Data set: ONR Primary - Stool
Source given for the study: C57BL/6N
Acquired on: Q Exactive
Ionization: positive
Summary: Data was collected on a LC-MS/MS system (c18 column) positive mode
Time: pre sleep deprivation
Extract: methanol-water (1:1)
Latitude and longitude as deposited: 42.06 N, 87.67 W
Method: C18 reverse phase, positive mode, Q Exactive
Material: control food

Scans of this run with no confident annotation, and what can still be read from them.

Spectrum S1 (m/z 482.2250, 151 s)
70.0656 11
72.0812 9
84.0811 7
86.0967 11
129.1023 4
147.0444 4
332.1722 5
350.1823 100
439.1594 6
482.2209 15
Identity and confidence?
Ion formula probably C24H33N3NaO6+. This ion alone may not settle the call.
Assigned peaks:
- m/z 70.0656 C4H8N+
- m/z 72.0812 C4H10N+
- m/z 84.0811 C5H10N+
- m/z 86.0967 C5H12N+
- m/z 129.1023 C6H13N2O+
- m/z 147.0444 C9H7O2+
- m/z 332.1722 C19H23N3NaO+
- m/z 350.1823 C19H25N3NaO2+
- m/z 482.2209 C24H33N3NaO6+ (precursor)

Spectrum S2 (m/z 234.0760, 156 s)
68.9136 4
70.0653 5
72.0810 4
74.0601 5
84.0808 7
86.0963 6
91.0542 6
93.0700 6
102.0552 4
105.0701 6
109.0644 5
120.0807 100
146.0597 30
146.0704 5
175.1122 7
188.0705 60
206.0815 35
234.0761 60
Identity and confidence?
[M+H-H2O]+ of C12H13NO5; best candidate, uncertain: n-carboxyacetyl-d-phenylalanine, O=C(O)CC(=O)NC(Cc1ccccc1)C(=O)O. Class: Carboxylic acids and derivatives.
Structure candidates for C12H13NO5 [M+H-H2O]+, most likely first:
- n-carboxyacetyl-d-phenylalanine, O=C(O)CC(=O)NC(Cc1ccccc1)C(=O)O: 51%
- other: 49%
Assigned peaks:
- m/z 70.0653 C4H8N+
- m/z 91.0542 C7H7+
- m/z 93.0700 C7H9+
- m/z 102.0552 C4H8NO2+
- m/z 105.0701 C8H9+
- m/z 109.0644 C7H9O+
- m/z 120.0807 C8H10N+
- m/z 146.0597 C9H8NO+ (loss of C3H4O3)
- m/z 188.0705 C11H10NO2+ (loss of CH2O2)
- m/z 206.0815 C11H12NO3+ (loss of CO)
- m/z 234.0761 C12H12NO4+ (precursor)

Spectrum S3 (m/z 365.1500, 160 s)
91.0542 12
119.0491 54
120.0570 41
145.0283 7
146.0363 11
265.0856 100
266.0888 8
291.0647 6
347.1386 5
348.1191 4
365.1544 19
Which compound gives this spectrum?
Ion formula probably C16H26N2NaO4S+. This ion alone may not settle the call.
Assigned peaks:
- m/z 91.0542 C7H7+
- m/z 119.0491 C8H7O+
- m/z 120.0570 C8H8O+•
- m/z 145.0283 C9H5O2+
- m/z 146.0363 C9H6O2+•
- m/z 265.0856 C12H18NaO3S+
- m/z 347.1386 C16H24N2NaO3S+ (loss of H2O)
- m/z 365.1544 C16H26N2NaO4S+ (precursor)

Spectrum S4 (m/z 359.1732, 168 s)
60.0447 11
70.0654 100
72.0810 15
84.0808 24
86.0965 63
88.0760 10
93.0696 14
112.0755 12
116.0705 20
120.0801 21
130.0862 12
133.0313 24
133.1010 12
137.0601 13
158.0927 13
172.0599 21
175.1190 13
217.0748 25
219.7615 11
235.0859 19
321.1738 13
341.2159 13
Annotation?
Fragments with one fitting formula: 137.0601 C8H9O2+, 133.1010 C10H13+, 130.0862 C6H12NO2+, 120.0801 C8H10N+, 116.0705 C5H10NO2+, 112.0755 C6H10NO+, 93.0696 C7H9+, 88.0760 C4H10NO+, 86.0965 C5H12N+, 84.0808 C5H10N+, 72.0810 C4H10N+, 70.0654 C4H8N+, 60.0447 C2H6NO+. Commonly read as 120.0801 (phenylalanine immonium), 86.0965 (leucine or isoleucine immonium), 84.0808 (lysine or pipecolate immonium), though other structures fit. No formula scored well. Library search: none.

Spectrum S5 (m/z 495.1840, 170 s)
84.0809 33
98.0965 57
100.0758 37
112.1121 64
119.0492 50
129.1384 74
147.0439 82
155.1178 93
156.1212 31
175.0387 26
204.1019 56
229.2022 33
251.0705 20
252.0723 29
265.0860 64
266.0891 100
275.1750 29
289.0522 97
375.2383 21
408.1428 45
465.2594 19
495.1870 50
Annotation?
Fragments with one fitting formula: 155.1178 C8H15N2O+, 129.1384 C7H17N2+, 112.1121 C7H14N+, 100.0758 C5H10NO+, 98.0965 C6H12N+, 84.0809 C5H10N+. Commonly read as 84.0809 (lysine or pipecolate immonium), though other structures fit. No formula scored well. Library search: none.

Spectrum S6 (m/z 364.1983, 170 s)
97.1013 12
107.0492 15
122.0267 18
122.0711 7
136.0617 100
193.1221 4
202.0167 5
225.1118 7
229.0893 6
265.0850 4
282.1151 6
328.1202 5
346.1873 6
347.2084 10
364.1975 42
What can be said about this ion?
C17H26N5O4+; most likely C17H25N5O4 as [M+H]+. No structure assigned.
Structure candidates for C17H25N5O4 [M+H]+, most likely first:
- COC1C(O)C(CO)OC1n1cnc2c(NC3CCCCC3)ncnc21: 7%
- OCC1OC(n2cnc3c(NC4CCCCCC4)ncnc32)C(O)C1O: 5%
- other: 88%
Assigned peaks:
- m/z 97.1013 C7H13+
- m/z 107.0492 C7H7O+
- m/z 122.0711 C6H8N3+
- m/z 136.0617 C5H6N5+
- m/z 193.1221 C12H17O2+
- m/z 225.1118 C12H17O4+
- m/z 346.1873 C17H24N5O3+ (loss of H2O)
- m/z 364.1975 C17H26N5O4+ (precursor)

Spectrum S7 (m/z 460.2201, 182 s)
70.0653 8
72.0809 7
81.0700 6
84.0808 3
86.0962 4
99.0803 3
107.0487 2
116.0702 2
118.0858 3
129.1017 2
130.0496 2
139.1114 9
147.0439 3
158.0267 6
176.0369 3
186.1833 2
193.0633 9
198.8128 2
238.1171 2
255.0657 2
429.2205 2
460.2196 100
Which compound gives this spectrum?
Ion formula probably C25H31N3NaO4+. A better scan would help confirm this.
Structure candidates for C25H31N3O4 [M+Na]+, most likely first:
- Dicoumaroyl Spermidine, O=C(C=Cc1ccc(O)cc1)NCCCCNCCCNC(=O)C=Cc1ccc(O)cc1: 10%
- O=C1CC(c2ccc(O)cc2)NCCCN(C(=O)C=Cc2ccc(O)cc2)CCCCN1: 9%
- Lunarine, O=C1CCC23C=CC(=O)NCCCCNCCCNC(=O)C=Cc4ccc(c2c4)OC3C1: 6%
- other: 75%
Assigned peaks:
- m/z 70.0653 C4H8N+
- m/z 72.0809 C4H10N+
- m/z 81.0700 C6H9+
- m/z 84.0808 C5H10N+
- m/z 86.0962 C5H12N+
- m/z 99.0803 C6H11O+
- m/z 107.0487 C7H7O+
- m/z 116.0702 C5H10NO2+
- m/z 118.0858 C5H12NO2+
- m/z 129.1017 C6H13N2O+
- m/z 130.0496 C5H8NO3+
- m/z 139.1114 C9H15O+
- m/z 147.0439 C9H7O2+
- m/z 193.0633 C12H7N3+•
- m/z 255.0657 C15H11O4+
- m/z 460.2196 C25H31N3NaO4+ (precursor)

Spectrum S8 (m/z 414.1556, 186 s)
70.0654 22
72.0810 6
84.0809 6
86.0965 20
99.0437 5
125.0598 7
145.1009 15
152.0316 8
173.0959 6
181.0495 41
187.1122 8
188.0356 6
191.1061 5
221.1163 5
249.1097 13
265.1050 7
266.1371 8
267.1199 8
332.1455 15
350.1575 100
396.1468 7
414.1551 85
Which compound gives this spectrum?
Fragments with one fitting formula: 145.1009 C11H13+, 125.0598 C7H9O2+, 86.0965 C5H12N+, 84.0809 C5H10N+, 72.0810 C4H10N+, 70.0654 C4H8N+. Commonly read as 86.0965 (leucine or isoleucine immonium), 70.0654 (proline immonium), though other structures fit. Formula candidates: C17H29NNaO7S+ (100% of fragment height). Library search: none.

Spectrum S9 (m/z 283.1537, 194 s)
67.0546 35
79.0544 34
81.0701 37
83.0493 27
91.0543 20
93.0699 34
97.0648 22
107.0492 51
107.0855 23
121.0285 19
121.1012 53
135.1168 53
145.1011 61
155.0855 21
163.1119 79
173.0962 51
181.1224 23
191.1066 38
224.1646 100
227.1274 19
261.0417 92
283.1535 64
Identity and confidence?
Precursor loses C6H10O5 to 121.1012. Fragments with one fitting formula: 163.1119 C11H15O+, 145.1011 C11H13+, 135.1168 C10H15+, 121.1012 C9H13+, 107.0855 C8H11+, 107.0492 C7H7O+, 97.0648 C6H9O+, 93.0699 C7H9+, 91.0543 C7H7+, 83.0493 C5H7O+, 81.0701 C6H9+, 79.0544 C6H7+, 67.0546 C5H7+. Commonly read as 91.0543 (benzyl or tropylium), though other structures fit. No formula scored well. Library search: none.

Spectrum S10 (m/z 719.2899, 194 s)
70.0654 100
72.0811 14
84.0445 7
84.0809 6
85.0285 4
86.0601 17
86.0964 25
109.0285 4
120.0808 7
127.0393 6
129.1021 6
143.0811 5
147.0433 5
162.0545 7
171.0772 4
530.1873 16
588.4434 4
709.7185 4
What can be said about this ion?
Fragments with one fitting formula: 143.0811 C6H11N2O2+, 129.1021 C6H13N2O+, 127.0393 C6H7O3+, 120.0808 C8H10N+, 86.0964 C5H12N+, 86.0601 C4H8NO+, 84.0809 C5H10N+, 84.0445 C4H6NO+, 72.0811 C4H10N+, 70.0654 C4H8N+. Commonly read as 86.0964 (leucine or isoleucine immonium), 70.0654 (proline immonium), though other structures fit. No formula scored well. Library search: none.

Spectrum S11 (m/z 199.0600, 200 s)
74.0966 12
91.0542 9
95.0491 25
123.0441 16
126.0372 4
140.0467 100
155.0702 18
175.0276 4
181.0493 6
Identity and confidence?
Likely Syringic acid, COc1cc(C(=O)O)cc(OC)c1O or a close isomer (C9H10O5, [M+H]+). Class: Benzene and substituted derivatives.
Structure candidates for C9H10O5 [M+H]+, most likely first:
- Syringic acid, COc1cc(C(=O)O)cc(OC)c1O: 37%
- 3-Hydroxy-4,5-dimethoxybenzoic acid, COc1cc(C(=O)O)cc(O)c1OC: 5%
- other: 58%
Assigned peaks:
- m/z 91.0542 C7H7+
- m/z 95.0491 C6H7O+
- m/z 123.0441 C7H7O2+ (loss of C2H4O3)
- m/z 140.0467 C7H8O3+•
- m/z 155.0702 C8H11O3+ (loss of CO2)
- m/z 181.0493 C9H9O4+ (loss of H2O)

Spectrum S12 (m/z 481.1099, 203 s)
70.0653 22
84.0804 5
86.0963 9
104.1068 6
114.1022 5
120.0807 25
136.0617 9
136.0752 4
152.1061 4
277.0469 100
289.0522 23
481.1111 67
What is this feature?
Fragments with one fitting formula: 136.0617 C5H6N5+, 120.0807 C8H10N+, 114.1022 C5H12N3+, 104.1068 C5H14NO+, 86.0963 C5H12N+, 70.0653 C4H8N+. Commonly read as 120.0807 (phenylalanine immonium), 70.0653 (proline immonium), though other structures fit. No formula scored well. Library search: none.

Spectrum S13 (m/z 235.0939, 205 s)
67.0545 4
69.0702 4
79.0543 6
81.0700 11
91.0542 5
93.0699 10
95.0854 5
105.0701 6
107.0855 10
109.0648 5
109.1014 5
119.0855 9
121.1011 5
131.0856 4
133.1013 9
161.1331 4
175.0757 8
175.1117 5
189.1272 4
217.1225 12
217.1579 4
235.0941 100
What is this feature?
Fragments with one fitting formula: 133.1013 C10H13+, 121.1011 C9H13+, 119.0855 C9H11+, 109.1014 C8H13+, 109.0648 C7H9O+, 107.0855 C8H11+, 105.0701 C8H9+, 95.0854 C7H11+, 93.0699 C7H9+, 91.0542 C7H7+, 81.0700 C6H9+, 79.0543 C6H7+, 69.0702 C5H9+, 67.0545 C5H7+. Commonly read as 91.0542 (benzyl or tropylium), though other structures fit. No formula scored well. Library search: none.

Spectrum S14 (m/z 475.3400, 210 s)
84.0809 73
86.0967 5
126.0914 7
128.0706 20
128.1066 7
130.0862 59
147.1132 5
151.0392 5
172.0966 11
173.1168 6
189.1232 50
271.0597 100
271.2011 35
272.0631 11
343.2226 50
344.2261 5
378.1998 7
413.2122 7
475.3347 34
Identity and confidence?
Fragments with one fitting formula: 172.0966 C8H14NO3+, 147.1132 C6H15N2O2+, 130.0862 C6H12NO2+, 128.0706 C6H10NO2+, 126.0914 C7H12NO+, 84.0809 C5H10N+. Commonly read as 84.0809 (lysine or pipecolate immonium), though other structures fit. No formula scored well. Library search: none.

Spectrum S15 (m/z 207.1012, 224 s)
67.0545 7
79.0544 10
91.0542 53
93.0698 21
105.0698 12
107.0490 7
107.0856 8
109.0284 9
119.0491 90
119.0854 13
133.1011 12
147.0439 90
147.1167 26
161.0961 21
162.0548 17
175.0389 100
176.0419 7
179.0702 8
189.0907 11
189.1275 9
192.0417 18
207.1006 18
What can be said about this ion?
Composition C12H15O3+; not identified further.
Assigned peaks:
- m/z 67.0545 C5H7+
- m/z 79.0544 C6H7+
- m/z 91.0542 C7H7+
- m/z 93.0698 C7H9+
- m/z 105.0698 C8H9+
- m/z 107.0490 C7H7O+
- m/z 107.0856 C8H11+
- m/z 109.0284 C6H5O2+ (loss of C6H10O)
- m/z 119.0491 C8H7O+ (loss of C4H8O2)
- m/z 119.0854 C9H11+ (loss of C3H4O3)
- m/z 133.1011 C10H13+ (loss of C2H2O3)
- m/z 147.0439 C9H7O2+ (loss of C3H8O)
- m/z 161.0961 C11H13O+ (loss of CH2O2)
- m/z 179.0702 C10H11O3+ (loss of C2H4)
- m/z 189.0907 C12H13O2+ (loss of H2O)
- m/z 207.1006 C12H15O3+ (precursor)

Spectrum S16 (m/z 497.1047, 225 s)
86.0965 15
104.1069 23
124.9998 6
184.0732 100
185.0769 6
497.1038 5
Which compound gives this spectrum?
Fragments with one fitting formula: 104.1069 C5H14NO+, 86.0965 C5H12N+. Commonly read as 104.1069 (choline), though other structures fit. No formula scored well. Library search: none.

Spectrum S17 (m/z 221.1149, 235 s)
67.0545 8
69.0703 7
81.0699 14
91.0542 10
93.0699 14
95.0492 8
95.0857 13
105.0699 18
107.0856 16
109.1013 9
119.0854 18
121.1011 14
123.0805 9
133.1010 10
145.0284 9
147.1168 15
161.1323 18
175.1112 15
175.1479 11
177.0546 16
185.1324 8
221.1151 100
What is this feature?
Ion formula probably C11H18NaO3+. The call may need more than this one scan.
Assigned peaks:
- m/z 67.0545 C5H7+
- m/z 69.0703 C5H9+
- m/z 81.0699 C6H9+
- m/z 91.0542 C7H7+
- m/z 93.0699 C7H9+
- m/z 95.0492 C6H7O+
- m/z 95.0857 C7H11+
- m/z 105.0699 C8H9+
- m/z 107.0856 C8H11+
- m/z 109.1013 C8H13+
- m/z 119.0854 C9H11+
- m/z 121.1011 C9H13+
- m/z 123.0805 C8H11O+ (loss of C3H7NaO2)
- m/z 133.1010 C10H13+ (loss of CH5NaO3)
- m/z 147.1168 C11H15+ (loss of H3NaO3)
- m/z 221.1151 C11H18NaO3+ (precursor)

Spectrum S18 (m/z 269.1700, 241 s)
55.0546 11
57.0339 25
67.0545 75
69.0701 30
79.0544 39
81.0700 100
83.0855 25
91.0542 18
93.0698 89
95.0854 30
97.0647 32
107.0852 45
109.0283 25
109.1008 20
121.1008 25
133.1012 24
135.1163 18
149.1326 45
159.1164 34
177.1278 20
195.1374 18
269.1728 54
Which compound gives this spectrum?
Fragments with one fitting formula: 149.1326 C11H17+, 133.1012 C10H13+, 97.0647 C6H9O+, 95.0854 C7H11+, 93.0698 C7H9+, 91.0542 C7H7+, 83.0855 C6H11+, 81.0700 C6H9+, 79.0544 C6H7+, 69.0701 C5H9+, 67.0545 C5H7+, 57.0339 C3H5O+, 55.0546 C4H7+. Commonly read as 91.0542 (benzyl or tropylium), though other structures fit. No formula scored well. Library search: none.

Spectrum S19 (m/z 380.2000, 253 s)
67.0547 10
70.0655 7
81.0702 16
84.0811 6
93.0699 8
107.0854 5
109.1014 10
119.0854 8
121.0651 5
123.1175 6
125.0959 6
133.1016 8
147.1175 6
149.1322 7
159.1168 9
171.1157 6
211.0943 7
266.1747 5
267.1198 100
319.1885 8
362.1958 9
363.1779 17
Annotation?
Fragments with one fitting formula: 159.1168 C12H15+, 149.1322 C11H17+, 147.1175 C11H15+, 133.1016 C10H13+, 125.0959 C8H13O+, 123.1175 C9H15+, 121.0651 C8H9O+, 119.0854 C9H11+, 109.1014 C8H13+, 107.0854 C8H11+, 93.0699 C7H9+, 84.0811 C5H10N+, 81.0702 C6H9+, 70.0655 C4H8N+, 67.0547 C5H7+. Formula candidates: C19H30N3O3S+ (85% of fragment height). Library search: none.

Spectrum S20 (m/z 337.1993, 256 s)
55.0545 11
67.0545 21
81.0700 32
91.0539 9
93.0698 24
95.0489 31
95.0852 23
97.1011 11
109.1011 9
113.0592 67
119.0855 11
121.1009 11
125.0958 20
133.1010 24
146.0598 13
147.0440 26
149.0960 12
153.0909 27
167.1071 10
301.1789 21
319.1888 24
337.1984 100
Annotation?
Precursor loses H2O to 319.1888, 2 H2O to 301.1789. Fragments with one fitting formula: 167.1071 C10H15O2+, 149.0960 C10H13O+, 133.1010 C10H13+, 121.1009 C9H13+, 119.0855 C9H11+, 109.1011 C8H13+, 97.1011 C7H13+, 95.0852 C7H11+, 95.0489 C6H7O+, 93.0698 C7H9+, 91.0539 C7H7+, 81.0700 C6H9+, 67.0545 C5H7+, 55.0545 C4H7+. No formula scored well. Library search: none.

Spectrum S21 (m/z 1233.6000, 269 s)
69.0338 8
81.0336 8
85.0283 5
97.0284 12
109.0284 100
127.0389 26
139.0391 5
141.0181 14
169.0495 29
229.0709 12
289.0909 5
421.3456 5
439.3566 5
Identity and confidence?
Fragments with one fitting formula: 127.0389 C6H7O3+, 109.0284 C6H5O2+, 97.0284 C5H5O2+, 81.0336 C5H5O+, 69.0338 C4H5O+. No formula scored well. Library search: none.

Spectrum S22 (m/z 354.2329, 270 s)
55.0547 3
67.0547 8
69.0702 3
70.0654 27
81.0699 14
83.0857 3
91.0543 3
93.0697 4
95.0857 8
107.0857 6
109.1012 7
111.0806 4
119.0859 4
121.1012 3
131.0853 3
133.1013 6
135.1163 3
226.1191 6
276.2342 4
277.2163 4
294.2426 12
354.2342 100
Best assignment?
Fragments with one fitting formula: 135.1163 C10H15+, 133.1013 C10H13+, 131.0853 C10H11+, 121.1012 C9H13+, 119.0859 C9H11+, 111.0806 C7H11O+, 109.1012 C8H13+, 107.0857 C8H11+, 95.0857 C7H11+, 93.0697 C7H9+, 91.0543 C7H7+, 83.0857 C6H11+, 81.0699 C6H9+, 70.0654 C4H8N+, 69.0702 C5H9+, 67.0547 C5H7+, 55.0547 C4H7+. Commonly read as 70.0654 (proline immonium), though other structures fit. No formula scored well. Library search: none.
